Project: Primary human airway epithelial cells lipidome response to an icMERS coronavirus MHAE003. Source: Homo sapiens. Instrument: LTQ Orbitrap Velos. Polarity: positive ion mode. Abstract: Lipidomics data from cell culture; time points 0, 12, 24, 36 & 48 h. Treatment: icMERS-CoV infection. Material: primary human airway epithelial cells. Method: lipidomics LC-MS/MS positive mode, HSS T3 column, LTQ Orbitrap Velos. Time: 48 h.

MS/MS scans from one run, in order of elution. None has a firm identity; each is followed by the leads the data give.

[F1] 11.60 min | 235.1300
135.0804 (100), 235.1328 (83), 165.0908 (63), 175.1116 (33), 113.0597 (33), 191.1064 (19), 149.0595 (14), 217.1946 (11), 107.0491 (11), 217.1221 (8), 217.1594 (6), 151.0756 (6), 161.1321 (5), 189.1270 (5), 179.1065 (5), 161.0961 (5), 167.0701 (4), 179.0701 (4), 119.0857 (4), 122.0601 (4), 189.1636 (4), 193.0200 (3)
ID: C14H19O3+; most likely C14H18O3 as [M+H]+. No structure assigned. Estimated probability 0.84.
Peak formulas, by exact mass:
  107.0491 = C7H7O+ (C7H12O2 lost)
  113.0597 = C6H9O2+ (C8H10O lost)
  119.0857 = C9H11+ (C5H8O3 lost)
  135.0804 = C9H11O+ (C5H8O2 lost)
  149.0595 = C9H9O2+ (C5H10O lost)
  151.0756 = C9H11O2+ (C5H8O lost)
  161.0961 = C11H13O+ (C3H6O2 lost)
  161.1321 = C12H17+ (C2H2O3 lost)
  165.0908 = C10H13O2+ (C4H6O lost)
  167.0701 = C9H11O3+ (C5H8 lost)
  175.1116 = C12H15O+ (C2H4O2 lost)
  179.0701 = C10H11O3+ (C4H8 lost)
  179.1065 = C11H15O2+ (C3H4O lost)
  189.1270 = C13H17O+ (CH2O2 lost)
  191.1064 = C12H15O2+ (C2H4O lost)
  217.1221 = C14H17O2+ (H2O lost)
  235.1328 = C14H19O3+ precursor

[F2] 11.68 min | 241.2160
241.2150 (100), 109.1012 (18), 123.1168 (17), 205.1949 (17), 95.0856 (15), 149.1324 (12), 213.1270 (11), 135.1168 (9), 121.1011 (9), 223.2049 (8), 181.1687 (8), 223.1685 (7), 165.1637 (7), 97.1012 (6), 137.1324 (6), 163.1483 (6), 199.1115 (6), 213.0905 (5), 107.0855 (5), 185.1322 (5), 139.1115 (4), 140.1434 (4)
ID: C15H29O2+; most likely C15H28O2 as [M+H]+. No structure assigned. Estimated probability 0.71.
Peak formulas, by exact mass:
  95.0856 = C7H11+ (C8H18O2 lost)
  97.1012 = C7H13+ (C8H16O2 lost)
  107.0855 = C8H11+ (C7H18O2 lost)
  109.1012 = C8H13+ (C7H16O2 lost)
  121.1011 = C9H13+ (C6H16O2 lost)
  123.1168 = C9H15+ (C6H14O2 lost)
  137.1324 = C10H17+ (C5H12O2 lost)
  139.1115 = C9H15O+ (C6H14O lost)
  163.1483 = C12H19+ (C3H10O2 lost)
  165.1637 = C12H21+ (C3H8O2 lost)
  205.1949 = C15H25+ (2 H2O lost)
  223.2049 = C15H27O+ (H2O lost)
  241.2150 = C15H29O2+ precursor

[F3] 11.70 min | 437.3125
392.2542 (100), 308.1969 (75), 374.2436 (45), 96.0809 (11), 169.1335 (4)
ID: Best ion formula, uncertain: C23H41N4O4+. Estimated probability 0.54.
Peak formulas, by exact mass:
  96.0809 = C6H10N+
  308.1969 = C16H26N3O3+ (C7H15NO lost)
  374.2436 = C21H32N3O3+ (C2H9NO lost)
  392.2542 = C21H34N3O4+ (C2H7N lost)

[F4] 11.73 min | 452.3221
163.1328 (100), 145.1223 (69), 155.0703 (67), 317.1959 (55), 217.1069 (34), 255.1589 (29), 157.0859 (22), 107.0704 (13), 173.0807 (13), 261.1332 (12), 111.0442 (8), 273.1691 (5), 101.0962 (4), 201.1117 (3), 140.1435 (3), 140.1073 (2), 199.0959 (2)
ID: Likely Bis[2-(2-butoxyethoxy)ethyl] hexandioate, CCCCOCCOCCOC(=O)CCCCC(=O)OCCOCCOCCCC (C22H42O8, [M+NH4]+). Estimated probability 0.72.
Structure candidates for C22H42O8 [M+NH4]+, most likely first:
  Bis[2-(2-butoxyethoxy)ethyl] hexandioate, CCCCOCCOCCOC(=O)CCCCC(=O)OCCOCCOCCCC: 72%
  bis[2-[2-(2-methylpropoxy)ethoxy]ethyl] hexanedioate, CC(C)COCCOCCOC(=O)CCCCC(=O)OCCOCCOCC(C)C: 7%
  bis[2-(2-butoxyethoxy)ethyl] 3-methylpentanedioate, CCCCOCCOCCOC(=O)CC(C)CC(=O)OCCOCCOCCCC: 3%
  other: 18%
Peak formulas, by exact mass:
  101.0962 = C6H13O+
  107.0704 = C4H11O3+
  111.0442 = C6H7O2+
  145.1223 = C8H17O2+
  155.0703 = C8H11O3+
  157.0859 = C8H13O3+
  163.1328 = C8H19O3+
  173.0807 = C8H13O4+
  217.1069 = C10H17O5+

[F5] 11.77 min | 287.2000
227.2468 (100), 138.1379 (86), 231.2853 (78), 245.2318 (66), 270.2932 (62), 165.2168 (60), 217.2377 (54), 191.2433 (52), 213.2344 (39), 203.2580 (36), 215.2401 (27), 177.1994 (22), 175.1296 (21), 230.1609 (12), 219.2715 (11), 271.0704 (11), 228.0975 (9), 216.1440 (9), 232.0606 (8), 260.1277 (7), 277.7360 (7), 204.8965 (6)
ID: The ion is C19H27O2+. A better scan would help confirm this. Much of the strong signal is not assigned to this ion.

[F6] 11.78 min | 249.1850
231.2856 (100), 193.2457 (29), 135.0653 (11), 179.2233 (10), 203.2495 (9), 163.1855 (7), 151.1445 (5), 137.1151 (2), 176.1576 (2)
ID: The ion is C16H25O2+. A better scan would help confirm this. Much of the strong signal is not assigned to this ion.

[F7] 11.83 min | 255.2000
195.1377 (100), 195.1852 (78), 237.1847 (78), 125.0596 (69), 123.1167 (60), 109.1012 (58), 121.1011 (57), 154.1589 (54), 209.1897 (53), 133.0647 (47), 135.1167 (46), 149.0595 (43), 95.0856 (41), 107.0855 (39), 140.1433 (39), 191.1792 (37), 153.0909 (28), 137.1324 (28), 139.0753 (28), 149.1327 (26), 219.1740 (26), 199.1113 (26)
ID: Not annotated.

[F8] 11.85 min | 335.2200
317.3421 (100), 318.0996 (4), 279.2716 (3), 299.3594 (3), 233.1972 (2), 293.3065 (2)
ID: Best ion formula, uncertain: C20H31O4+. A better scan would help confirm this. Much of the strong signal is not assigned to this ion.

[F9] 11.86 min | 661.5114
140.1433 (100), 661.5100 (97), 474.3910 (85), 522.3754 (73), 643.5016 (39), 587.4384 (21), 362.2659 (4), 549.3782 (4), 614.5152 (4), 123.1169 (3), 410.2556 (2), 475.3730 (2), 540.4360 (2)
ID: Reads as inorganic or metal-containing ion. A better scan would help confirm this. Estimated probability 0.78.

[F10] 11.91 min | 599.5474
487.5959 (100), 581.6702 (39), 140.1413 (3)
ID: Best ion formula, uncertain: C35H67N8+. A better scan would help confirm this. Much of the strong signal is not assigned to this ion.

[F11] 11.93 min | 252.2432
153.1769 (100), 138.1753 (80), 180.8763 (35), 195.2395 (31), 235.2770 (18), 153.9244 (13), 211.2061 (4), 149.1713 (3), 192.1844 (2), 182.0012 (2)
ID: The ion is C15H30N3+. A better scan would help confirm this. Much of the strong signal is not assigned to this ion.

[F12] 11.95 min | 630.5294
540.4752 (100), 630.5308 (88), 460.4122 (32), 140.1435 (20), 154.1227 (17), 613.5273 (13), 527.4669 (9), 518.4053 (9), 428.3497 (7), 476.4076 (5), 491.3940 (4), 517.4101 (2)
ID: Reads as inorganic or metal-containing ion. A better scan would help confirm this. Estimated probability 0.78.

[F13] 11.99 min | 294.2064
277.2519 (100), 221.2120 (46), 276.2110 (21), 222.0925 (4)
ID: C17H28NO3+; most likely C17H27NO3 as [M+H]+. No structure assigned. Much of the strong signal is not assigned to this ion.

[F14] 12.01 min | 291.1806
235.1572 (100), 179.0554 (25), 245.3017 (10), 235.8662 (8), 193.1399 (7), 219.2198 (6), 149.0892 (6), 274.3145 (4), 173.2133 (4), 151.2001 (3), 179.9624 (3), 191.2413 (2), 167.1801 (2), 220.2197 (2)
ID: Tentative formulas, best first: C15H23N4O2+ (score 0.10, explains 39%).

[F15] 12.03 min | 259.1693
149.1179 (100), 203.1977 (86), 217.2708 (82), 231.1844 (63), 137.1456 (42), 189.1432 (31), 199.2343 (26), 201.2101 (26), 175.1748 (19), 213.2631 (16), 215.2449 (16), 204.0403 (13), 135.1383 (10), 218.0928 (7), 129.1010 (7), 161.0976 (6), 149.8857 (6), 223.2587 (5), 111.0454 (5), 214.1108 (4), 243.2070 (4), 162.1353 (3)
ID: The ion is C17H23O2+. Another ion of the same compound would help confirm this. Much of the strong signal is not assigned to this ion.
